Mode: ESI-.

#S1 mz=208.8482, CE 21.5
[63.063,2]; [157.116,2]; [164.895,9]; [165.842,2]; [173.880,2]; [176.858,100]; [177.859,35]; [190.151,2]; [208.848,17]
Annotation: Likely inorganic or metal-containing ion. Retention 35.9 min.

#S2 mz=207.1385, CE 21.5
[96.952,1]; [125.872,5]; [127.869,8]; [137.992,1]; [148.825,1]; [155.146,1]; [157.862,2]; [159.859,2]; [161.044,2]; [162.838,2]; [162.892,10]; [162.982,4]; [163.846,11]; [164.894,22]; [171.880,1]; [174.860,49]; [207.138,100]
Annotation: Ion formula C13H19O2-; adduct and structure open. May be an in-source fragment. The spectrum may be mixed. Retention 35.9 min.

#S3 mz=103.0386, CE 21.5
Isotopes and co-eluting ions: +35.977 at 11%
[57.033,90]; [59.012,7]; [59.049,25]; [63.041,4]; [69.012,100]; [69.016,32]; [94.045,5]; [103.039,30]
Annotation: Neutral losses: CO2 to 59.049, CH2O2 to 57.033. Retention 35.9 min.

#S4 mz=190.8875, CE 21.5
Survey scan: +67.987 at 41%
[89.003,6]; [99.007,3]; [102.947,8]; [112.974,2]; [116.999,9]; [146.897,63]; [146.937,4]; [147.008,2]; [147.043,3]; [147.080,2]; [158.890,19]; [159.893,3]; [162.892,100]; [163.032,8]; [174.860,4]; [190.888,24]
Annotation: Likely inorganic or metal-containing ion. Retention 35.9 min.

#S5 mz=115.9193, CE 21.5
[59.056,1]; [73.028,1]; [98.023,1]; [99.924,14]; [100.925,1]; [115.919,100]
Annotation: Likely inorganic or metal-containing ion. This scan alone may not settle the call. Retention 35.9 min.

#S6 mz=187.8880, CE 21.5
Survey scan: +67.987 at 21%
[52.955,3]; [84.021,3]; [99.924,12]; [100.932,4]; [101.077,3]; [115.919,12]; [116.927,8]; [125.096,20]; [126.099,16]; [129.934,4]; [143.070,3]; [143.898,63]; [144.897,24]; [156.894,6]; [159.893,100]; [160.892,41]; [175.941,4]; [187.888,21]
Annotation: Likely inorganic or metal-containing ion. Retention 35.9 min.

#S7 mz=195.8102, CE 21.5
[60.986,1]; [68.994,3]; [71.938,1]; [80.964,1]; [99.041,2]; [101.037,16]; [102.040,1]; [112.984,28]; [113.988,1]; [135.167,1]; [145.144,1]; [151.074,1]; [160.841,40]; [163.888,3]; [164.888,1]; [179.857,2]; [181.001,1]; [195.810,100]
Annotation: Likely inorganic or metal-containing ion. Retention 35.9 min.

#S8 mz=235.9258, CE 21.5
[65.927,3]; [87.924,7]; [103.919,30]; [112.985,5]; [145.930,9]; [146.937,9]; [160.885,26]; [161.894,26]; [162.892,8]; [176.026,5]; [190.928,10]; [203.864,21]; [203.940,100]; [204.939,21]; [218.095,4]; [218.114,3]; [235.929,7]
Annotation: Likely inorganic or metal-containing ion. Retention 35.9 min.

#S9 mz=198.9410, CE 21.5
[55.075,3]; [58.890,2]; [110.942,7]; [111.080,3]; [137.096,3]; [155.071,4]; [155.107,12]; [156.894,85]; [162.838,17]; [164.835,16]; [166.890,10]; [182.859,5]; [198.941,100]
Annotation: Likely inorganic or metal-containing ion. Retention 35.9 min.

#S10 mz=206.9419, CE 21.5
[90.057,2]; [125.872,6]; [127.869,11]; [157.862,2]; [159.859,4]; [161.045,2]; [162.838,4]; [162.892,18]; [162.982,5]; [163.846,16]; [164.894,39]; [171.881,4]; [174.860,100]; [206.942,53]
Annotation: Likely inorganic or metal-containing ion. The spectrum may be mixed. Retention 35.9 min.

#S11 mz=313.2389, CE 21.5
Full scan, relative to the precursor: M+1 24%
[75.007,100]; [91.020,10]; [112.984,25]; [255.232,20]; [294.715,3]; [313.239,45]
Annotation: C18H33O4-; most likely C18H34O4 as [M-H]-. No structure assigned. Some main peaks are unassigned, so the spectrum may be mixed. Retention 35.9 min.

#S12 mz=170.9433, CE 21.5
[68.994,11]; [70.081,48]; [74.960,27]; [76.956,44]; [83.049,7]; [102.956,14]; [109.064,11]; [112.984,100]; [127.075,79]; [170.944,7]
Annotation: Likely inorganic or metal-containing ion. The spectrum may be mixed. Retention 35.9 min.

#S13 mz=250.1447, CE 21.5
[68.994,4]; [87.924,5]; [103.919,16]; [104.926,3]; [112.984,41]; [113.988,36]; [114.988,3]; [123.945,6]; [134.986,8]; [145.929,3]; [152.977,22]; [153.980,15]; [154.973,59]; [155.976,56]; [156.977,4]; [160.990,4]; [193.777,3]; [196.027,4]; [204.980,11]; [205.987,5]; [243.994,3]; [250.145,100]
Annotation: Likely inorganic or metal-containing ion. The spectrum may be mixed. Retention 35.9 min.

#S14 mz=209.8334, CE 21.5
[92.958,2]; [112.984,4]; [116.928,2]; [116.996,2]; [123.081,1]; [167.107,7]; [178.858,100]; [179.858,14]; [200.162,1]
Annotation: Likely inorganic or metal-containing ion. The spectrum may be mixed. Retention 36.0 min.

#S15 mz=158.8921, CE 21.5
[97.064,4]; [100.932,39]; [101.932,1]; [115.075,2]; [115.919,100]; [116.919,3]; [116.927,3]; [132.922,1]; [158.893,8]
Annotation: Likely inorganic or metal-containing ion. The spectrum may be mixed. Retention 36.0 min.

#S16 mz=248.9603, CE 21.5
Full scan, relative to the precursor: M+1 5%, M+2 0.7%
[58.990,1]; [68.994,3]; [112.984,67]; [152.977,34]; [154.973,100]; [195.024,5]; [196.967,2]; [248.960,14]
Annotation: Likely inorganic or metal-containing ion. Retention 36.0 min.

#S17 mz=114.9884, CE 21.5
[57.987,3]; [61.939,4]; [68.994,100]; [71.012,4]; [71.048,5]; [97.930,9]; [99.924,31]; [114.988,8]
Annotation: Likely inorganic or metal-containing ion. This scan alone may not settle the call. Retention 36.0 min.

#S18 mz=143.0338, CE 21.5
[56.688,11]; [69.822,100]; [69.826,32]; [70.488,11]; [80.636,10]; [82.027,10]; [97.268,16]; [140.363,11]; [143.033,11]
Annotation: Likely inorganic or metal-containing ion. This scan alone may not settle the call. The spectrum may be mixed. Retention 36.0 min.

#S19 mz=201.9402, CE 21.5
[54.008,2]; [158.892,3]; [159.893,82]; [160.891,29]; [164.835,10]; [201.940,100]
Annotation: Likely inorganic or metal-containing ion. Retention 36.0 min.

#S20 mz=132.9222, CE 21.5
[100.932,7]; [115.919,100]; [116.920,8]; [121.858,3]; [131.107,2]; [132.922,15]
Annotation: Likely inorganic or metal-containing ion. This scan alone may not settle the call. Retention 36.0 min.

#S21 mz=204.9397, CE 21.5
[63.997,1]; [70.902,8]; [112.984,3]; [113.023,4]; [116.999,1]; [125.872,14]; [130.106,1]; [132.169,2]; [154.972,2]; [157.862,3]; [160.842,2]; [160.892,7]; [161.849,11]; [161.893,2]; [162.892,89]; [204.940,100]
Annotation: Likely inorganic or metal-containing ion. Retention 36.0 min.

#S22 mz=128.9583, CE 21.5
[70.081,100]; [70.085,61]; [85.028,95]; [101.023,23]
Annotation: Likely inorganic or metal-containing ion. This scan alone may not settle the call. The spectrum may be mixed. Retention 36.0 min.

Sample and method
Source: Solanum lycopersicum
MS platform: Thermo Q Exactive Plus Orbitrap
Study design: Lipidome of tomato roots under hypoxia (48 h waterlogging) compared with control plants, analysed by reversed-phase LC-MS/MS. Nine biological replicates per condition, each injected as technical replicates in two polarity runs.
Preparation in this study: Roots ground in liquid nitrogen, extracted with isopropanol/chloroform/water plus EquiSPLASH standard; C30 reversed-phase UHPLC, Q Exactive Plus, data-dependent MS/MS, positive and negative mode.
Sample metadata: extract: isopropanol/chloroform/methanol lipid extraction; strain: Moneymaker; treatment: hypoxia (48 h waterlogging); material: roots; method: C30 reversed phase, negative mode
Project: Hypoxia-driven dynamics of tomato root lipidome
